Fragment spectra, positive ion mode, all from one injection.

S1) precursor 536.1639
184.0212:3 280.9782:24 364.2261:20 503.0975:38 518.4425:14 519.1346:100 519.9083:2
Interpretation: Reads as siloxane background ion. This scan alone may not settle the call. Confidence 0.93. Retention time: 20.0 min.

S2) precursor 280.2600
95.0856:8[C7H11+ loss of C11H23NO] 97.1013:4[C7H13+ loss of C11H21NO] 100.0758:2 107.0858:2 109.1013:10[C8H13+ loss of C10H21NO] 111.1168:2 114.0913:5[C6H12NO+ loss of C12H22] 119.0855:2 121.1012:4[C9H13+ loss of C9H21NO] 123.1168:7[C9H15+ loss of C9H19NO] 125.0962:2 128.1069:6[C7H14NO+ loss of C11H20] 133.1012:3[C10H13+ loss of C8H21NO] 135.1168:5[C10H15+ loss of C8H19NO] 137.1324:5[C10H17+ loss of C8H17NO] 139.1114:2 142.1226:4[C8H16NO+ loss of C10H18] 147.1168:4[C11H15+ loss of C7H19NO] 149.1325:6[C11H17+ loss of C7H17NO] 151.1481:4[C11H19+ loss of C7H15NO] 156.1383:4[C9H18NO+ loss of C9H16] 161.1323:4 163.1481:5[C12H19+ loss of C6H15NO] 165.1269:2 165.1636:7[C12H21+ loss of C6H13NO] 167.1429:2 170.1539:4[C10H20NO+ loss of C8H14] 175.1483:4 179.1793:5[C13H23+ loss of C5H11NO] 184.1694:4[C11H22NO+ loss of C7H12] 189.1638:3 198.1849:3[C12H24NO+ loss of C6H10] 221.2257:2 245.2262:45[C18H29+ loss of H2O + NH3] 263.2369:71[C18H31O+ loss of NH3] 280.2635:100[precursor]
Interpretation: Best ion formula, uncertain: C18H34NO+. Confidence 0.76. Retention time: 20.2 min.

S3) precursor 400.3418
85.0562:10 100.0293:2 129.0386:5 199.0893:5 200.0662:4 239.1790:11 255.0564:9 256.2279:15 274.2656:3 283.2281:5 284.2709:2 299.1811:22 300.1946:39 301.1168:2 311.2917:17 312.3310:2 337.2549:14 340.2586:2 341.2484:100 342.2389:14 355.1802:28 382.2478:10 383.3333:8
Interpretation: Best ion formula, uncertain: C23H46NO4+. Some main peaks are unassigned, so the spectrum may be mixed. Retention time: 20.2 min.

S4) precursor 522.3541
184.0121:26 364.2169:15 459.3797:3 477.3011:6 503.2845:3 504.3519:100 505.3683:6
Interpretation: Composition C26H53NO7P+; not identified further. This scan alone may not settle the call. Some main peaks are unassigned, so the spectrum may be mixed. Retention time: 20.5 min.

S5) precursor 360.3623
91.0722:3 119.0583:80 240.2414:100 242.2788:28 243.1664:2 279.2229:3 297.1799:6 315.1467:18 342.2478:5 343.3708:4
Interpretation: Composition C25H46N+; not identified further. This scan alone may not settle the call. Some main peaks are unassigned, so the spectrum may be mixed. Retention time: 20.5 min.

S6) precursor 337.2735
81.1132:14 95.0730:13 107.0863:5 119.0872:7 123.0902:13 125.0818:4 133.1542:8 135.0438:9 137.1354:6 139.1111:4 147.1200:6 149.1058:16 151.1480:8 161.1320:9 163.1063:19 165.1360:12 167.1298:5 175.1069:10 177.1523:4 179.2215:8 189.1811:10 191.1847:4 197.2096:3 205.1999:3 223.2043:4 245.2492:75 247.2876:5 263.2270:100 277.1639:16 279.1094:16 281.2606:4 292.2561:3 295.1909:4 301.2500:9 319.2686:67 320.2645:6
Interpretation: Best ion formula, uncertain: C21H37O3+. Some main peaks are unassigned, so the spectrum may be mixed. Retention time: 20.5 min.

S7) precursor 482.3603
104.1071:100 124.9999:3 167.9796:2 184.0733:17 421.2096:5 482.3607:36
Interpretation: Fragments with one fitting formula: 104.1071 C5H14NO+. Possible markers: 104.1071 (choline). Ranked ion formulas (unconfirmed): C24H53NO6P+, score 0.34. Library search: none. Retention time: 20.6 min.

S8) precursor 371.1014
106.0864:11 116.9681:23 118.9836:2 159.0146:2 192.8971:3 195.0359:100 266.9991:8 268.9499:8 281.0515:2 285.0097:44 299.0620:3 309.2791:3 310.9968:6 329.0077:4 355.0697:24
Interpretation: Reads as siloxane background ion. Confidence 0.95. Retention time: 20.6 min.

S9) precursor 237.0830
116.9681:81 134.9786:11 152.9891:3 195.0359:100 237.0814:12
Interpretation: Probably not a sample metabolite as such: calcium adduct ion, CaC8H21O3S+. Confidence 0.93. Retention time: 20.7 min.

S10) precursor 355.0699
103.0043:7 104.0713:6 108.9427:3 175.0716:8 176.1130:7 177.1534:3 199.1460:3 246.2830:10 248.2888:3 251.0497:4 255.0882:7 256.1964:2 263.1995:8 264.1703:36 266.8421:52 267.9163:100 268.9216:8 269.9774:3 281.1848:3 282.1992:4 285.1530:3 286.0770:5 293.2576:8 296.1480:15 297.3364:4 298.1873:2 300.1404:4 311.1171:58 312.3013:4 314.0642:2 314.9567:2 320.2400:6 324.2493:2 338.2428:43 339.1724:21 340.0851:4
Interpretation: Reads as siloxane background ion. This scan alone may not settle the call. Confidence 0.93. Retention time: 20.9 min.

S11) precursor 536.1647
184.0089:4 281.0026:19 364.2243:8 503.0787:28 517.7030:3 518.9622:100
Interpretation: Reads as siloxane background ion. This scan alone may not settle the call. Confidence 0.93. Retention time: 21.1 min.

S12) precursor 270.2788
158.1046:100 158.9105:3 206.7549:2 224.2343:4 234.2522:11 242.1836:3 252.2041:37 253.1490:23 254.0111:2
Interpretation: Best ion formula, uncertain: C17H36NO+. This scan alone may not settle the call. Some main peaks are unassigned, so the spectrum may be mixed. Retention time: 21.2 min.

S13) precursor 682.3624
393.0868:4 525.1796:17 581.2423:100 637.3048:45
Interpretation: Losses from the precursor: C2H7N to 637.3048. Ranked ion formulas (unconfirmed): C31H56NO15+, score 0.70. Under C31H56NO15+: fragments: 637.3048 C29H49O15+, 581.2423 C25H41O15+, 525.1796 C21H33O15+, 393.0868 C11H21O15+. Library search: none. Retention time: 21.2 min.

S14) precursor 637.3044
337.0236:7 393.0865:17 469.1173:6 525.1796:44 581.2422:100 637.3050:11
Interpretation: Losses from the precursor: C4H8 to 581.2422. Ranked ion formulas (unconfirmed): C29H49O15+, score 0.76. The first would be C29H48O15 as [M+H]+. Under C29H49O15+: peaks explained: 581.2422 C25H41O15+, 525.1796 C21H33O15+, 469.1173 C17H25O15+, 393.0865 C11H21O15+, 337.0236 C7H13O15+. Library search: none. Retention time: 21.3 min.

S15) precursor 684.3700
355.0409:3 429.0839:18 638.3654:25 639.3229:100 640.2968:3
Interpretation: Reads as siloxane background ion. This scan alone may not settle the call. Confidence 0.93. Retention time: 21.3 min.

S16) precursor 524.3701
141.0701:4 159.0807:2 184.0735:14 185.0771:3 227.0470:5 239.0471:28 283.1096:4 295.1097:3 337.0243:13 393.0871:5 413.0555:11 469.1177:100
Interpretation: Composition C26H55NO7P+; not identified further. Some main peaks are unassigned, so the spectrum may be mixed. Retention time: 21.5 min.

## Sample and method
Species: Mus musculus
Mass spectrometer: LTQ Orbitrap Velos
Time: 4 days
Material: lung
Method: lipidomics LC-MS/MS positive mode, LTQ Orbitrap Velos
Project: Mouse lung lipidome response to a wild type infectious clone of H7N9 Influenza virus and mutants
